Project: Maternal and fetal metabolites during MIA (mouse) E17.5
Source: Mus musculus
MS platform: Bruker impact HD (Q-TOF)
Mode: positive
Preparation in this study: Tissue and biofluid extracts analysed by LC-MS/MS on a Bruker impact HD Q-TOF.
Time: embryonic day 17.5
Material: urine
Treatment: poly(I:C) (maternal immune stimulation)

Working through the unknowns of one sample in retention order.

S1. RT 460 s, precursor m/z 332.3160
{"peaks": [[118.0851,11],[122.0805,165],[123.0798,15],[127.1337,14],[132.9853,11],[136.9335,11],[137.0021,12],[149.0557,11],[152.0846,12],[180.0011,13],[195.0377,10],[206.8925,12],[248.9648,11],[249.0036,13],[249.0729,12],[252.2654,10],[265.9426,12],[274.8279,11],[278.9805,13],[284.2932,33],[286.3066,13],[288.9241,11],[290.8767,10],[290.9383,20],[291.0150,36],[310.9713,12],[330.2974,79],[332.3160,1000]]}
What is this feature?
Best ion formula, uncertain: C19H42NO3+. (p = 0.78).
Peak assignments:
118.0851: C5H12NO2+
122.0805: C4H12NO3+
123.0798: C8H11O+
284.2932: C18H38NO+
332.3160: C19H42NO3+ precursor

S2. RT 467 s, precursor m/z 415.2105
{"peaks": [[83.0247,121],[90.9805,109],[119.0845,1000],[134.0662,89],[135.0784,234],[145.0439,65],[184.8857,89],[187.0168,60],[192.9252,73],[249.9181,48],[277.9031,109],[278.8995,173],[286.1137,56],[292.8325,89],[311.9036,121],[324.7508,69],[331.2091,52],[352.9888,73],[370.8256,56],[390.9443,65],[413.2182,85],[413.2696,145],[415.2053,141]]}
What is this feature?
Best ion formula, uncertain: C24H31O6+. This scan alone may not settle the call.

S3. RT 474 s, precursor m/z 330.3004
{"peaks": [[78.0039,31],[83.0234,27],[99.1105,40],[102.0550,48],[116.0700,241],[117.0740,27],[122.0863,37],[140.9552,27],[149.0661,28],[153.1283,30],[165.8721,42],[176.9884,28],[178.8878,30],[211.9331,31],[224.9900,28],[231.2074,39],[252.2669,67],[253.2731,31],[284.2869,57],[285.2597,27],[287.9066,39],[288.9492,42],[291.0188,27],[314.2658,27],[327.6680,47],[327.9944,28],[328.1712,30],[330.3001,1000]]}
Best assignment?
Best ion formula, uncertain: C19H40NO3+.

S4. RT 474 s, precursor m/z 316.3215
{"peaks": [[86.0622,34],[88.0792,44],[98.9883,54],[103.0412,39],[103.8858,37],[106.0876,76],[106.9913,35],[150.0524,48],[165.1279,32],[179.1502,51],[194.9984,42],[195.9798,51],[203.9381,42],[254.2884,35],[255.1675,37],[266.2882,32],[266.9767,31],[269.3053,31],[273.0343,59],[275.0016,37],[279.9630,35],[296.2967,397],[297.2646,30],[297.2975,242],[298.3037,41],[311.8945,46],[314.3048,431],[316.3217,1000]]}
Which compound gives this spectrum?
Best ion formula, uncertain: C19H42NO2+.

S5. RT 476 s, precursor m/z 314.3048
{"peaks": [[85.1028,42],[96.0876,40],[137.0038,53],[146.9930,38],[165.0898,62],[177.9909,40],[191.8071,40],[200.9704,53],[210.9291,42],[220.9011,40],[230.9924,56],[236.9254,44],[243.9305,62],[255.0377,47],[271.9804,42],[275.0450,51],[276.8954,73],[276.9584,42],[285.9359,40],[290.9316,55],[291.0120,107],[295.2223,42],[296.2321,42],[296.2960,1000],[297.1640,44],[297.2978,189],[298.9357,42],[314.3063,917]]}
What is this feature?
C19H40NO2+; most likely C19H39NO2 as [M+H]+. No structure assigned. (p = 0.80).
Peak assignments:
296.2960: C19H38NO+
314.3063: C19H40NO2+ precursor

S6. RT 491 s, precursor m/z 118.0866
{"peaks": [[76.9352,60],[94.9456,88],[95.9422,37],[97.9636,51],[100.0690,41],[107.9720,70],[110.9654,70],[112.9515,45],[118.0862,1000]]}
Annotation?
Best ion formula, uncertain: C5H12NO2+.

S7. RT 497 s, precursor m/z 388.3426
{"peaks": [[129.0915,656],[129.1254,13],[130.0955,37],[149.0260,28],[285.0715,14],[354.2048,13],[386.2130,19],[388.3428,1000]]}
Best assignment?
Best ion formula, uncertain: C22H46NO4+. This scan alone may not settle the call. (p = 0.82).
Peak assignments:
129.0915: C7H13O2+
388.3428: C22H46NO4+ precursor

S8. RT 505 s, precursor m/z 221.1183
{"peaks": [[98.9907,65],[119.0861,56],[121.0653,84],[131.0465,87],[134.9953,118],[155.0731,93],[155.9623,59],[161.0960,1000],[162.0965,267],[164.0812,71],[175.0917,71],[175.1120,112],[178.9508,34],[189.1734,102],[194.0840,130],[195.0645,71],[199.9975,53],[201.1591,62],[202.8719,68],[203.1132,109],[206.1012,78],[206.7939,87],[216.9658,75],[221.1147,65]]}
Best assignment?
Best ion formula, uncertain: C13H17O3+. This ion alone may not settle the call. (p = 0.55).
Peak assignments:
119.0861: C9H11+
121.0653: C8H9O+
161.0960: C11H13O+
175.1120: C12H15O+
221.1147: C13H17O3+ precursor

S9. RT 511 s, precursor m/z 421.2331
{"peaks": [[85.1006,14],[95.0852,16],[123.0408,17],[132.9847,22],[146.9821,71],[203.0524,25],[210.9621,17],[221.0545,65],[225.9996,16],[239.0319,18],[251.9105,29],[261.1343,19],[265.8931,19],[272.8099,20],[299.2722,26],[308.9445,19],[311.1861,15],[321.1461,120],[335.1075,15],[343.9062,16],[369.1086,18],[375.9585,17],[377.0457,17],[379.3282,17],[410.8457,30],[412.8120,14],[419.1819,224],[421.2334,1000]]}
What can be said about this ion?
Best ion formula, uncertain: C18H39NaO7P+.

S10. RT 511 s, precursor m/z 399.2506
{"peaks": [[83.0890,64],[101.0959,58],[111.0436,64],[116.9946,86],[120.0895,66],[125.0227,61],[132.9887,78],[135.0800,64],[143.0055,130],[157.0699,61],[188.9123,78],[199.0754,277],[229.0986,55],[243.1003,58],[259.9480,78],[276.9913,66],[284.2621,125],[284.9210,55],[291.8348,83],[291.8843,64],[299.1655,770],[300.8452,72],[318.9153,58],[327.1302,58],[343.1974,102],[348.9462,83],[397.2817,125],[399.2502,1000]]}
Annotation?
Best ion formula, uncertain: C18H40O7P+.

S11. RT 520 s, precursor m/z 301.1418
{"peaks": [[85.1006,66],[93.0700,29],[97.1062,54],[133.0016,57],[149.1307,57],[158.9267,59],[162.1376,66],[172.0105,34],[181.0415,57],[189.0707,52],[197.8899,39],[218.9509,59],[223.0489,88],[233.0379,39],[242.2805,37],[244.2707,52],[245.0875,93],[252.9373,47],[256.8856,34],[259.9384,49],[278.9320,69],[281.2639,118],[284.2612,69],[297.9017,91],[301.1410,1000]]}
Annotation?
Composition C16H22NaO4+; not identified further. This ion alone may not settle the call.

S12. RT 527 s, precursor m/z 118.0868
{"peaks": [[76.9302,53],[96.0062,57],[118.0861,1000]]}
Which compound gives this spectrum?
Best ion formula, uncertain: C5H12NO2+.

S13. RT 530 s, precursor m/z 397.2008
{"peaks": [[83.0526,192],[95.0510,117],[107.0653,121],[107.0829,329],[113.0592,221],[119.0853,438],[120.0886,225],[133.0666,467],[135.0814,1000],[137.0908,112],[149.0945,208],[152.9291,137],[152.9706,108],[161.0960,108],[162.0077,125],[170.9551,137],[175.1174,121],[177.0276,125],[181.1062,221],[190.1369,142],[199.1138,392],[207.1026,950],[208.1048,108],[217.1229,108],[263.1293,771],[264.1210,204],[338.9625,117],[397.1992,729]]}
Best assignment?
Best ion formula, uncertain: C24H29O5+. (p = 0.79).
Peak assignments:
113.0592: C6H9O2+
119.0853: C9H11+
135.0814: C9H11O+
161.0960: C11H13O+
181.1062: C7H17O5+
207.1026: C12H15O3+
217.1229: C14H17O2+
263.1293: C15H19O4+
397.1992: C24H29O5+ precursor

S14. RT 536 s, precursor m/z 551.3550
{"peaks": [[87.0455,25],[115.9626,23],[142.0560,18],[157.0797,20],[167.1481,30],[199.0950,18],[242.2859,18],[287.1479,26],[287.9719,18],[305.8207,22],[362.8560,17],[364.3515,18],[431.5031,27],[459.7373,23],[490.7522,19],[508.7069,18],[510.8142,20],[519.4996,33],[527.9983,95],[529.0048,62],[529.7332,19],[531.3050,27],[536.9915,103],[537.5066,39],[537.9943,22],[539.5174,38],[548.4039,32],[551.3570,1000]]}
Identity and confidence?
Best ion formula, uncertain: C29H52NaO8+. This ion alone may not settle the call.

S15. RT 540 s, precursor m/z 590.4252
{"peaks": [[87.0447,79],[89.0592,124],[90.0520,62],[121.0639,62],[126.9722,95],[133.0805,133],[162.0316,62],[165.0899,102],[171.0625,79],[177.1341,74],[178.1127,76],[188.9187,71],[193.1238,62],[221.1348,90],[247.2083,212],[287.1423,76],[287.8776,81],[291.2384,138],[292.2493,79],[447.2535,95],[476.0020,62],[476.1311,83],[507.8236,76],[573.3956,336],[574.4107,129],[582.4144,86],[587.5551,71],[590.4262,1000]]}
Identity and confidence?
Best ion formula, uncertain: C31H60NO9+.

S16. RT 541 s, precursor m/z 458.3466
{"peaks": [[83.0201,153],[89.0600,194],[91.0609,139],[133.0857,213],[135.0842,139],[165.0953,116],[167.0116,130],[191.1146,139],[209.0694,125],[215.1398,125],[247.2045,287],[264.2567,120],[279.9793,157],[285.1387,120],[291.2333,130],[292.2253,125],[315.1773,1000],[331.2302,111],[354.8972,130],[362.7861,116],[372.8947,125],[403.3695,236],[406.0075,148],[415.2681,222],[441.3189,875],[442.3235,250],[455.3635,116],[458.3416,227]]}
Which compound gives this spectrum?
Best ion formula, uncertain: C25H48NO6+.

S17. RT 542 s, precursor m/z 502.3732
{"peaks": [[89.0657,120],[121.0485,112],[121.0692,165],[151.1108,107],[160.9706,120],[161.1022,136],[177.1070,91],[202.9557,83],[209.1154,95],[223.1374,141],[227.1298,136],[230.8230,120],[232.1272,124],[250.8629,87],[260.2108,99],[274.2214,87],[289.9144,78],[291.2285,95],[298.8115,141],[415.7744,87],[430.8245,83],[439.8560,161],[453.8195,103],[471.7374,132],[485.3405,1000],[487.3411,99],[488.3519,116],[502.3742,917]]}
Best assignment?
Best ion formula, uncertain: C27H52NO7+. This scan alone may not settle the call.

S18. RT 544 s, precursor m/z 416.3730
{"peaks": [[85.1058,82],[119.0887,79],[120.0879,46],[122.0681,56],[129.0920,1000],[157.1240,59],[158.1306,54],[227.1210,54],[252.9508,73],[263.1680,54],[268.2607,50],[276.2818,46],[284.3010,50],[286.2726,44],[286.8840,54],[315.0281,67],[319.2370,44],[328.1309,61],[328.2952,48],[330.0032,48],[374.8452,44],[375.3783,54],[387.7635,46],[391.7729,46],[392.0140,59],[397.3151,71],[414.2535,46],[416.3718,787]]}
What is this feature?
Best ion formula, uncertain: C24H50NO4+. (p = 0.66).
Peak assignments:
129.0920: C7H13O2+
286.2726: C17H36NO2+
416.3718: C24H50NO4+ precursor

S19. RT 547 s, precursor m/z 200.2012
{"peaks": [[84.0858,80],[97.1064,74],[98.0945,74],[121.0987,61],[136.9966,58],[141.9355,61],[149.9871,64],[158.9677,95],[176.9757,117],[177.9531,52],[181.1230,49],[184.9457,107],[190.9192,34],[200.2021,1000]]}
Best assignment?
Best ion formula, uncertain: C12H26NO+.
